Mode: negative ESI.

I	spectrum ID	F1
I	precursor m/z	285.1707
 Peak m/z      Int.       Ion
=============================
  59.0139       999 C2H3O2-
  87.0086       487 C3H3O3-
 267.1977       723
 285.1724       662 C15H25O5- (precursor)
END
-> Best ion formula, uncertain: C15H25O5-. The spectrum may be mixed. Retention 3.5 min. CE 30.

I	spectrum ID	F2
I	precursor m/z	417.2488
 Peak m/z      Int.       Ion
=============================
  59.0138       999 C2H3O2-
  64.6549       211
  97.0658       187  C6H9O-
END
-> Best ion formula, uncertain: C21H37O8-. The spectrum may be mixed. Retention 3.5 min. CE 30.

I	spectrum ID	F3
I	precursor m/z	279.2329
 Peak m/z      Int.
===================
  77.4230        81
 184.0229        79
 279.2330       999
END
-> Best ion formula, uncertain: C18H31O2-. This ion alone may not settle the call. Retention 3.5 min. CE 30.

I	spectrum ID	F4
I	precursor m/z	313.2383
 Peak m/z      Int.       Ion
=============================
  59.0139       821 C2H3O2-
  68.9304       150
  87.0086       183 C3H3O3-
  91.0221       431
 143.0710       165 C7H11O3-
 199.1709       387 C12H23O2-
 313.2390       999 C18H33O4- (precursor)
END
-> Best ion formula, uncertain: C18H33O4-. The spectrum may be mixed. Retention 3.5 min. CE 30.

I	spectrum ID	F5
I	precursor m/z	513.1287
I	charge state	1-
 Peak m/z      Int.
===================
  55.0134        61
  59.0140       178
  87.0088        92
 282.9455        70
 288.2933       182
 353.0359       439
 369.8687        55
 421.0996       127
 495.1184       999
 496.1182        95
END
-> Precursor loses H2O to 495.1184. Formula: undetermined. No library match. The spectrum may be mixed. Retention 3.5 min. CE 30.

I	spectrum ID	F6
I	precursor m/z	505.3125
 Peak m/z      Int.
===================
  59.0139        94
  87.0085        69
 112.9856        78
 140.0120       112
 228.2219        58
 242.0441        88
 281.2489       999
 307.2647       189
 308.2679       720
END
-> A weak lead: LPE 20:2, C25H48NO7P, [M-H]-. What was isolated is the M+1 isotope of that ion. Retention 3.5 min. CE 30.

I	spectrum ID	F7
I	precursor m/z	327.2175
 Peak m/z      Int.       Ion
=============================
  57.0346       340  C3H5O-
  59.0138       999 C2H3O2-
  72.0670       313
 309.2459       628
 327.2137       405
END
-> Best ion formula, uncertain: C18H31O5-. This scan alone may not settle the call. The spectrum may be mixed. Retention 3.5 min. CE 30.

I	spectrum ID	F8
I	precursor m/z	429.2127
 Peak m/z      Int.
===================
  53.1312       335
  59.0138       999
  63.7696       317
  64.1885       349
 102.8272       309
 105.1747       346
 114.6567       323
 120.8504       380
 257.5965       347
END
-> Best ion formula, uncertain: C21H33O9-. This scan alone may not settle the call. Some main peaks are unassigned, so the spectrum may be mixed. The spectrum may be mixed. Retention 3.5 min. CE 30.

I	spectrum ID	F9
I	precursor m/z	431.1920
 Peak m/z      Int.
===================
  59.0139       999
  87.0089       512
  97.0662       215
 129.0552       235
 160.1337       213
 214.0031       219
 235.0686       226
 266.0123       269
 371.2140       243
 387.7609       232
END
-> Formula: undetermined. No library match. The spectrum may be mixed. Retention 3.5 min. CE 30.

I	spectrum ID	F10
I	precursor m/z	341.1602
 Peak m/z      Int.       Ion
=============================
  59.0138       999 C2H3O2-
  87.0087       496 C3H3O3-
 127.0397       504 C6H7O3-
 221.0341       388
 258.2489       415
 323.2588       461
END
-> Best ion formula, uncertain: C17H25O7-. The spectrum may be mixed. Retention 3.5 min. CE 30.

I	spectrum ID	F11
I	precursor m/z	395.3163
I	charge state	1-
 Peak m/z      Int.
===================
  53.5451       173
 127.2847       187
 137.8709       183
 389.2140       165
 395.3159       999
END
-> Best ion formula, uncertain: C24H43O4-. This scan alone may not settle the call. The spectrum may be mixed. Retention 3.5 min. CE 30.

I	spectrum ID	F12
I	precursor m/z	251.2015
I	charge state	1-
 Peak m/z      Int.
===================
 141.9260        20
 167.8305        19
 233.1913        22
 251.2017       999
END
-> Ion C16H27O2-, likely [M-H]- of C16H28O2; structure open. Retention 3.5 min. CE 30.

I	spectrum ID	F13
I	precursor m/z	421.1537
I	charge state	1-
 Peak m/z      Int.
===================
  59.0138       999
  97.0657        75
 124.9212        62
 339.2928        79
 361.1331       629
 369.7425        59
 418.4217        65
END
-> Precursor loses C2H4O2 to 361.1331. Tentative formulas, best first: C18H29O9S- 0.82. If right, neutral C18H30O9S, [M-H]-. If C18H29O9S-: peaks explained: 361.1331 C16H25O7S-, 97.0657 C6H9O-, 59.0138 C2H3O2-. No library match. Retention 3.5 min. CE 30.

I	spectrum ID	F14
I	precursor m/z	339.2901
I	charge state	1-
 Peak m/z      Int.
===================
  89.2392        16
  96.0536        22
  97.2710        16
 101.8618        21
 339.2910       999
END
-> The ion is C21H39O3-. This scan alone may not settle the call. Retention 3.5 min. CE 30.

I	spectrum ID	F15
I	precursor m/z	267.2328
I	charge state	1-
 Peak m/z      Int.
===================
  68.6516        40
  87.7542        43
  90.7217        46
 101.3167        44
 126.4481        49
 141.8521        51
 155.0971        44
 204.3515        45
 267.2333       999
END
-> Best ion formula, uncertain: C17H31O2-. This scan alone may not settle the call. Retention 3.5 min. CE 30.

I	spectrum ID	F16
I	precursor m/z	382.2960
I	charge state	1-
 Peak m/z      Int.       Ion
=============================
  59.0138       332 C2H3O2-
  60.0171        47
 257.2281       268 C19H29-
 283.2181        40
 297.2496        42
 301.2177       999 C20H29O2- (C2H11NO2 lost)
 302.2202        42
 339.2369        48
 365.2646        51
END
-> The ion is C22H40NO4-. This scan alone may not settle the call. Retention 3.5 min. CE 30.

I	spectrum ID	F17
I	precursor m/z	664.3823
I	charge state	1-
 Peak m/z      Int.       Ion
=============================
  89.9932       259
 101.0240       404 C4H5O3-
 109.0663       533  C7H9O-
 113.0602       260 C6H9O2-
 115.0402       469 C5H7O3-
 119.0374       232 C7H5NO-•
 151.0674       228
 153.0553       521 C8H9O3-
 190.1181       226
 267.2325       281 C17H31O2-
 269.2485       238 C17H33O2-
 281.2490       999 C18H33O2-
 301.2178       337 C20H29O2-
 664.3900       235 C32H59NO11P- (precursor)
END
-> A weak lead: PC 24:2;O3, C32H60NO11P, [M-H]-. This scan alone may not settle the call. Retention 3.5 min. CE 30.

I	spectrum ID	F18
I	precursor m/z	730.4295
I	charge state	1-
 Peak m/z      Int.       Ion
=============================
  83.0505       324  C5H7O-
 123.0820       211 C8H11O-
 137.0972       452 C9H13O-
 167.0721       354 C9H11O3-
 181.0871       999 C10H13O3-
 220.0013       139 C6H7NO6P-
 224.0711       120 C14H10NO2-
 267.2336       498 C17H31O2-
 281.2499       544
 354.1639       123
 492.3068       182
 656.3906       411
END
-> Best ion formula, uncertain: C37H65NO11P-. Retention 3.5 min. CE 30.

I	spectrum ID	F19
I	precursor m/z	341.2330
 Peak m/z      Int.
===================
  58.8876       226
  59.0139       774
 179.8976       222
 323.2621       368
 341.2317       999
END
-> Best ion formula, uncertain: C19H33O5-. The spectrum may be mixed. Retention 3.5 min. CE 30.

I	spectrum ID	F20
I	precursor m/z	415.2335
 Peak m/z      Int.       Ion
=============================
  59.0138       999 C2H3O2-
  67.6127       221
  70.1453       171
 143.0716       248 C7H11O3-
 155.1614       186
 372.5233       198
END
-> Best ion formula, uncertain: C21H35O8-. The spectrum may be mixed. Retention 3.5 min. CE 30.

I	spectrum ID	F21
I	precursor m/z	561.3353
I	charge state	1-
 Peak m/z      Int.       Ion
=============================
  87.0087        94 C3H3O3-
 146.0824       178 C6H12NO3-
 152.9966       101 C2H5N2O4S-
 269.2485       999 C17H33O2-
 277.1239       455 C19H17O2-
 301.2189       276
 447.3141       100
 561.3282       171
END
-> Best ion formula, uncertain: C31H49N2O5S-. The spectrum may be mixed. Retention 3.5 min. CE 30.
Candidates for C31H50N2O5S [M-H]-, with the chance of each: 0.28 CCC=CCC=CCC=CCC=CCC=CCCCC(=O)OCC(C)(C)C(O)C(=O)NCCC(=O)NCCS; 0.07 CCC=CCC=CCC=CCC=CCC=CCCCC(=O)SCCNC(=O)CCNC(=O)C(O)C(C)(C)CO (in silico); 0.65 other

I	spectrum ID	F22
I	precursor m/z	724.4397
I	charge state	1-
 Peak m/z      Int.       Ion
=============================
 115.0403       910 C5H7O3-
 143.0721       435 C7H11O3-
 267.2334       381 C17H31O2-
 281.2498       999
 363.3039       254 C20H44O3P-
 618.9098       318
END
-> Best ion formula, uncertain: C35H67NO12P-. This ion alone may not settle the call. Retention 3.5 min. CE 30.

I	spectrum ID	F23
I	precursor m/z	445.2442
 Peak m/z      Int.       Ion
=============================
  54.0377       233
  55.0675       242
  59.0140       999 C2H3O2-
  78.8859       244
 112.9858       295
 121.0299       529 C7H5O2-
END
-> Best ion formula, uncertain: C22H37O9-. This scan alone may not settle the call. The spectrum may be mixed. Retention 3.5 min. CE 30.

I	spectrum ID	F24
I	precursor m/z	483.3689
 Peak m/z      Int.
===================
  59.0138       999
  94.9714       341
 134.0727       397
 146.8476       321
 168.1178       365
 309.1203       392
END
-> Best ion formula, uncertain: C28H51O6-. This ion alone may not settle the call. The spectrum may be mixed. Retention 3.5 min. CE 30.

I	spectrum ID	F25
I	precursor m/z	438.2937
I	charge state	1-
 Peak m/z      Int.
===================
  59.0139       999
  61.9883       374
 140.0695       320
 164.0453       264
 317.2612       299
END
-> Best ion formula, uncertain: C25H41O6-. What was isolated is the M+1 isotope of that ion. Retention 3.5 min. CE 30.

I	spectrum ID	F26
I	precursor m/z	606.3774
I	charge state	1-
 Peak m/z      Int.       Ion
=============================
 224.0702       108 C7H15NO5P-
 269.2507        93
 307.2643       999 C20H35O2-
 342.0023        94
 359.8469        92
 508.1171        93
 532.3406       484 C27H51NO7P- (C3H6O2 lost)
END
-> A weak lead: LPC 20:2, C28H54NO7P, [M+CH3COO]-. Retention 3.5 min. CE 30.

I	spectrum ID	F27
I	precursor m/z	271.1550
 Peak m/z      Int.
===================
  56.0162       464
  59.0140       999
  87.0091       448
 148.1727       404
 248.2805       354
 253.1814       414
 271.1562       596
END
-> Best ion formula, uncertain: C14H23O5-. This scan alone may not settle the call. The spectrum may be mixed. Retention 3.5 min. CE 30.

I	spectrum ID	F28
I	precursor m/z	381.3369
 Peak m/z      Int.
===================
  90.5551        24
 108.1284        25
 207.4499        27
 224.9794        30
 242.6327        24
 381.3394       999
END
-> Best ion formula, uncertain: C24H45O3-. This scan alone may not settle the call. Retention 3.6 min. CE 30.

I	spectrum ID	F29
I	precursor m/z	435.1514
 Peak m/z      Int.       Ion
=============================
  59.0138       110 C2H3O2-
  97.0659        67  C6H9O-
 430.8589        56
 435.1517       999 C18H27O12- (precursor)
END
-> Best ion formula, uncertain: C18H27O12-. This scan alone may not settle the call. Retention 3.6 min. CE 30.

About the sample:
Organism: Caenorhabditis elegans
MS platform: Thermo Orbitrap ID-X Tribrid
Time: day 1 adult
Material: whole worms (day 1 adults)
Method: negative mode lipidomics, C18
Medium: NGM plates with OP50, 51 mM NaCl
Genotype: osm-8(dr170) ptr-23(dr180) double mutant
Sample metadata: sample source: C.Elegans tissue
Study: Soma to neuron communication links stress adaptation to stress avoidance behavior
